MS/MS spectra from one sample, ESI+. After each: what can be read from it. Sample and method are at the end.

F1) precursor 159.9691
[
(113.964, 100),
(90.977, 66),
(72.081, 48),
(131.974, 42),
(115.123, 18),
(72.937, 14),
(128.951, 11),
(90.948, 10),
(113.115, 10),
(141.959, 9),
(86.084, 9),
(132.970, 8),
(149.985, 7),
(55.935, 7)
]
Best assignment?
Reads as inorganic or metal-containing ion. Elutes at 5.1 min.

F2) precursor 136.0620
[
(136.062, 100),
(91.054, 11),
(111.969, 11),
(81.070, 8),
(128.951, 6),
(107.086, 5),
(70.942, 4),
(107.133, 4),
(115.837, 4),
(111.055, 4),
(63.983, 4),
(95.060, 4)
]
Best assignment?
Tentative composition C5H6N5+. A better scan would help confirm this. Elutes at 5.1 min.

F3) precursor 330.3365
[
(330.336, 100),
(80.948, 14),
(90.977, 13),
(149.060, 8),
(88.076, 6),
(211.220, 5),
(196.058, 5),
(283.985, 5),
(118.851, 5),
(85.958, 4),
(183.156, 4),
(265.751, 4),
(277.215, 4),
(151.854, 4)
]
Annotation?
The ion is C20H44NO2+. A better scan would help confirm this. Elutes at 5.1 min.

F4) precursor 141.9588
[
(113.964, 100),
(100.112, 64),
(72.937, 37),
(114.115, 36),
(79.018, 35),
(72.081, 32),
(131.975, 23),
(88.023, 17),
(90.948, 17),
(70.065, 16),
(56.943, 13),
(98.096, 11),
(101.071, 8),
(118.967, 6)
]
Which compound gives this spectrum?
Reads as inorganic or metal-containing ion. A better scan would help confirm this. Elutes at 5.2 min.

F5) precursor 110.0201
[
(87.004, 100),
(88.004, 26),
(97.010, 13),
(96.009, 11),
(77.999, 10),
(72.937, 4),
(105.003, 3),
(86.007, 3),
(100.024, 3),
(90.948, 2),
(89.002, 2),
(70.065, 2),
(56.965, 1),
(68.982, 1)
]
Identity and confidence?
Likely magnesium adduct ion: MgC2H4N3O+. Elutes at 5.2 min.

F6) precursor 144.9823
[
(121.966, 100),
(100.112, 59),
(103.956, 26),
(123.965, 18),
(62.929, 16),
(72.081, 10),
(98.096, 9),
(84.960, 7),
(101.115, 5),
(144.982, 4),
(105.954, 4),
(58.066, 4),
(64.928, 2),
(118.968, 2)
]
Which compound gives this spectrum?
Reads as inorganic or metal-containing ion. A better scan would help confirm this. Elutes at 5.2 min.

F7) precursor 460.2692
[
(119.086, 100) = C9H11+,
(135.081, 24) = C9H11O+,
(120.089, 13),
(217.913, 9),
(414.077, 9),
(424.301, 8),
(415.895, 8),
(248.195, 8),
(132.851, 8),
(152.111, 8),
(406.068, 7),
(73.029, 7) = C3H5O2+,
(257.984, 7),
(107.086, 7) = C8H11+
]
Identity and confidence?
Tentative composition C26H38NO6+. A better scan would help confirm this. Elutes at 5.2 min.

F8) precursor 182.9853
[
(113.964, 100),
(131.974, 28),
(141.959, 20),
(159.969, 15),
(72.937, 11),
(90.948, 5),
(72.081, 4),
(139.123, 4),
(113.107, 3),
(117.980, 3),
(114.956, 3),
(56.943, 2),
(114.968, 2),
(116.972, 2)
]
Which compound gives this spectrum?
Reads as inorganic or metal-containing ion. Elutes at 5.2 min.

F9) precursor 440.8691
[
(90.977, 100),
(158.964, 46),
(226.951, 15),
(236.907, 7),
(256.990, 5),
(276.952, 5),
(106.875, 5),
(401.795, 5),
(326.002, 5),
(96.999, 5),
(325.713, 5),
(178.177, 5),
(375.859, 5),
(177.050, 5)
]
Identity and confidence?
Reads as inorganic or metal-containing ion. Elutes at 5.2 min.

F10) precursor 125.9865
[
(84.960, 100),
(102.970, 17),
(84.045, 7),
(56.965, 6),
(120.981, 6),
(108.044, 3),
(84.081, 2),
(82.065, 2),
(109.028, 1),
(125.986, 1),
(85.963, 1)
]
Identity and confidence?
Likely calcium adduct ion: CaC3H4NO2+. Elutes at 5.3 min.

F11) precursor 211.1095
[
(98.984, 100) = H4O4P+ (C8H16 lost),
(139.123, 19),
(167.154, 18),
(141.139, 12),
(70.065, 9),
(80.948, 9),
(72.081, 6),
(82.945, 6),
(86.096, 6),
(90.977, 5),
(96.081, 5),
(98.096, 5),
(168.077, 5),
(100.112, 5)
]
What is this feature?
Tentatively Di-n-butyl phosphate, CCCCOP(=O)(O)OCCCC or a related isomer (C8H19O4P, [M+H]+). Likely class: Organic phosphoric acids and derivatives. Elutes at 5.3 min.
Candidates for C8H19O4P [M+H]+, with the chance of each: 0.41 Di-n-butyl phosphate, CCCCOP(=O)(O)OCCCC; 0.08 2-Ethylhexyl dihydrogen phosphate, CCCCC(CC)COP(=O)(O)O; 0.06 Octyl dihydrogen phosphate, CCCCCCCCOP(=O)(O)O; 0.45 not listed

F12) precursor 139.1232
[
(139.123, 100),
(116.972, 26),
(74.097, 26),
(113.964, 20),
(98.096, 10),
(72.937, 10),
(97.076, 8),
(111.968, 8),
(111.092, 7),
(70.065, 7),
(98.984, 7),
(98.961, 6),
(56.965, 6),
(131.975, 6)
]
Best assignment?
Tentative composition C8H15N2+. The call may need more than this one scan. Elutes at 5.3 min.

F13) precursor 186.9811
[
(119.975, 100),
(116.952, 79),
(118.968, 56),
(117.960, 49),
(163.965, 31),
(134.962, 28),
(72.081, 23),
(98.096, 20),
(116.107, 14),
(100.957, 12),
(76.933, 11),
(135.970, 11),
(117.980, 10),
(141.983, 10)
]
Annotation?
Reads as inorganic or metal-containing ion. Elutes at 5.3 min.

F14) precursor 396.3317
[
(89.060, 100) = C4H9O2+,
(133.086, 45) = C6H13O3+,
(85.101, 26) = C6H13+,
(57.070, 21) = C4H9+,
(71.086, 21) = C5H11+,
(239.149, 12) = C10H23O6+ (C10H23N lost),
(379.305, 10) = C20H43O6+ (NH3 lost),
(177.112, 8) = C8H17O4+,
(380.309, 6),
(90.063, 6),
(224.286, 4),
(149.071, 4),
(139.047, 4),
(56.927, 3)
]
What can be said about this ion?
Tentatively 2-[2-[2-[2-(2-decoxyethoxy)ethoxy]ethoxy]ethoxy]ethanol, CCCCCCCCCCOCCOCCOCCOCCOCCO or a related isomer (C20H42O6, [M+NH4]+). Likely class: Organooxygen compounds. Elutes at 5.4 min.
Candidates for C20H42O6 [M+NH4]+, with the chance of each: 0.51 2-[2-[2-[2-(2-decoxyethoxy)ethoxy]ethoxy]ethoxy]ethanol, CCCCCCCCCCOCCOCCOCCOCCOCCO; 0.06 CCCCC(C)CCCCOCCOCCOCCOCCOCCO; 0.05 CCCCCCC(C)CCOCCOCCOCCOCCOCCO; 0.04 CC(C)CCCCCCCOCCOCCOCCOCCOCCO; 0.04 CCCCCC(C)CCCOCCOCCOCCOCCOCCO; 0.30 not listed

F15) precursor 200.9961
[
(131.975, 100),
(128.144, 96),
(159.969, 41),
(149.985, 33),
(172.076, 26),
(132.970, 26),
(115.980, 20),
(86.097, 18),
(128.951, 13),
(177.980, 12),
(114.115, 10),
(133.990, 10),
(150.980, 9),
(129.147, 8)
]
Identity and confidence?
Reads as inorganic or metal-containing ion. Elutes at 5.4 min.

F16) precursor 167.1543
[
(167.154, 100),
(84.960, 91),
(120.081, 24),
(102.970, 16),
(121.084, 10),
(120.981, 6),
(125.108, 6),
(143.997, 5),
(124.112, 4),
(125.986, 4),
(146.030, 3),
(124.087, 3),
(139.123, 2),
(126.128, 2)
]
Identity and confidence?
Tentative composition C10H19N2+. The call may need more than this one scan. Much of the strong signal is not assigned to this ion. Elutes at 5.4 min.

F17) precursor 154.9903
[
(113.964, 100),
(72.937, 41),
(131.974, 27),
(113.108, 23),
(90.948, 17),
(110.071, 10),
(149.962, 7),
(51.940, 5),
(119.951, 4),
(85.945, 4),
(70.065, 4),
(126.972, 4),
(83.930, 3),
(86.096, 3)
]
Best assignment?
Reads as inorganic or metal-containing ion. Elutes at 5.4 min.

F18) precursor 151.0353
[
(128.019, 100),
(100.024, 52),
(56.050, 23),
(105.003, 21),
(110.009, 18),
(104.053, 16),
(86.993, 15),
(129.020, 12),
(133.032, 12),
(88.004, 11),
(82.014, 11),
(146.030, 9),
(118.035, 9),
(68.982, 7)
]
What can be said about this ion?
Likely magnesium adduct ion: MgC5H7N2O2+. A better scan would help confirm this. Elutes at 5.4 min.

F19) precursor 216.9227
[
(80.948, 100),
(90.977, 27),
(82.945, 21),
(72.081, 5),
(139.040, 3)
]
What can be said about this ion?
Likely salt cluster ion: C2O2ClF3Na3+. Elutes at 5.5 min.

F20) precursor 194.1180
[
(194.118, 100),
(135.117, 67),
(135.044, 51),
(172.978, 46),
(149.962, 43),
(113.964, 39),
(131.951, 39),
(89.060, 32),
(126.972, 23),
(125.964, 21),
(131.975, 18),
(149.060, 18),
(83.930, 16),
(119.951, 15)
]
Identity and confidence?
The ion is C11H16NO2+. A better scan would help confirm this. Much of the strong signal is not assigned to this ion. Elutes at 5.5 min.

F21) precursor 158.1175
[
(112.112, 100) = C7H14N+ (CH2O2 lost),
(90.977, 81),
(86.097, 49) = C5H12N+ (C3H4O2 lost),
(72.081, 46) = C4H10N+ (C4H6O2 lost),
(113.964, 37),
(102.055, 32) = C4H8NO2+ (C4H8 lost),
(56.050, 28) = C3H6N+ (C5H10O2 lost),
(98.096, 28) = C6H12N+ (C2H4O2 lost),
(131.975, 22),
(70.065, 20) = C4H8N+ (C4H8O2 lost),
(158.118, 18) = precursor,
(114.092, 17) = C6H12NO+ (C2H4O lost),
(102.091, 13) = C5H12NO+ (C3H4O lost),
(128.951, 13)
]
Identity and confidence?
Ion C8H16NO2+, likely [M+H]+ of C8H15NO2; structure open. Elutes at 5.5 min.

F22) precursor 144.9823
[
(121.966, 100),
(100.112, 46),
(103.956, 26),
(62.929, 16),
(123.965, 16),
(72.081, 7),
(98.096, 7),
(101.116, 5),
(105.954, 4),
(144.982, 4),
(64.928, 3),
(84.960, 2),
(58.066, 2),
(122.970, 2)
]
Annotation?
Reads as inorganic or metal-containing ion. Elutes at 5.5 min.

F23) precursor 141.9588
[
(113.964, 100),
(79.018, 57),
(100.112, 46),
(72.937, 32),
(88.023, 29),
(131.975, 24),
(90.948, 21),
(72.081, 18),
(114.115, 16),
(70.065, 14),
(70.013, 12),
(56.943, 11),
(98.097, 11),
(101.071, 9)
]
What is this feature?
Reads as inorganic or metal-containing ion. A better scan would help confirm this. Elutes at 5.5 min.

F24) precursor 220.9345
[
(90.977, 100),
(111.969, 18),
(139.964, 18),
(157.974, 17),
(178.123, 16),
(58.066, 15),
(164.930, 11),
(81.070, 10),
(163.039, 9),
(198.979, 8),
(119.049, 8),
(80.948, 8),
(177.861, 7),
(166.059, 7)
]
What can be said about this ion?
Reads as inorganic or metal-containing ion. Elutes at 5.5 min.

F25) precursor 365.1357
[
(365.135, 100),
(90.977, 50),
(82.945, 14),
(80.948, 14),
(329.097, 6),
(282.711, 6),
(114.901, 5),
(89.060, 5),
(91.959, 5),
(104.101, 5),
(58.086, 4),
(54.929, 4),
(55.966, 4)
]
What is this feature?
The ion is C20H22NaO5+. Another ion of the same compound would help confirm this. Elutes at 5.6 min.

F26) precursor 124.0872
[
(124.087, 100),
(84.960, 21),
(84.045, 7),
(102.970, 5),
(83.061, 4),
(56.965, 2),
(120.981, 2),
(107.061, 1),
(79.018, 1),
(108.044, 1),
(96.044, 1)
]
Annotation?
Tentative composition C6H10N3+. The call may need more than this one scan. Elutes at 5.6 min.

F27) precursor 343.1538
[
(163.075, 100) = C10H11O2+ (C10H12O3 lost),
(105.034, 75) = C7H5O+,
(164.079, 11),
(90.977, 8),
(80.948, 7),
(106.037, 5),
(140.069, 4),
(89.060, 3),
(168.110, 3)
]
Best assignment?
Tentatively Di(propylene glycol) dibenzoate, CC(COCC(C)OC(=O)c1ccccc1)OC(=O)c1ccccc1 (C20H22O5, [M+H]+). Likely class: Benzene and substituted derivatives. Elutes at 5.6 min.
Candidates for C20H22O5 [M+H]+, with the chance of each: 0.60 Di(propylene glycol) dibenzoate, CC(COCC(C)OC(=O)c1ccccc1)OC(=O)c1ccccc1; 0.11 2-(2-benzoyloxypropoxy)propyl benzoate, CC(COC(=O)c1ccccc1)OCC(C)OC(=O)c1ccccc1; 0.10 3-(3-benzoyloxypropoxy)propyl benzoate, O=C(OCCCOCCCOC(=O)c1ccccc1)c1ccccc1; 0.09 2-(1-benzoyloxypropan-2-yloxy)propyl benzoate, CC(COC(=O)c1ccccc1)OC(C)COC(=O)c1ccccc1; 0.10 not listed

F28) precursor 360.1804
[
(163.075, 100) = C10H11O2+ (C10H15NO3 lost),
(105.034, 36) = C7H5O+,
(164.079, 11),
(90.977, 3),
(357.083, 2),
(69.915, 2),
(75.879, 2),
(234.953, 2),
(62.092, 2)
]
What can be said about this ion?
Tentatively Di(propylene glycol) dibenzoate, CC(COCC(C)OC(=O)c1ccccc1)OC(=O)c1ccccc1 (C20H22O5, [M+NH4]+). Likely class: Benzene and substituted derivatives. Elutes at 5.6 min.
Candidates for C20H22O5 [M+NH4]+, with the chance of each: 0.63 Di(propylene glycol) dibenzoate, CC(COCC(C)OC(=O)c1ccccc1)OC(=O)c1ccccc1; 0.14 2-(2-benzoyloxypropoxy)propyl benzoate, CC(COC(=O)c1ccccc1)OCC(C)OC(=O)c1ccccc1; 0.06 2-(1-benzoyloxypropan-2-yloxy)propyl benzoate, CC(COC(=O)c1ccccc1)OC(C)COC(=O)c1ccccc1; 0.04 3-(3-benzoyloxypropoxy)propyl benzoate, O=C(OCCCOCCCOC(=O)c1ccccc1)c1ccccc1; 0.13 not listed

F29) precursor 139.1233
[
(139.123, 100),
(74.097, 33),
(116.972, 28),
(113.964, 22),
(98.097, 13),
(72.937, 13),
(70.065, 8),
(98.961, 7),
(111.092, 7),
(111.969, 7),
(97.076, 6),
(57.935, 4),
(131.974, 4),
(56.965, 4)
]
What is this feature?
Tentative composition C8H15N2+. The call may need more than this one scan. Elutes at 5.6 min.

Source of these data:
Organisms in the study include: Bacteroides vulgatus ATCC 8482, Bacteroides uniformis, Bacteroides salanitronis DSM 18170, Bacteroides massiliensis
Instrument: Q Exactive
Preparation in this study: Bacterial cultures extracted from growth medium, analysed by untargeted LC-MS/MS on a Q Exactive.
Sample metadata: material: bacterial culture; strain: G010509575 | Faecalibacterium Prausnitzii ATCC 27768; time: 72 h; treatment: no bile acids (control)
Project: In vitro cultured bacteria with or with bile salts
Tags: Bile acids, Mono-culture
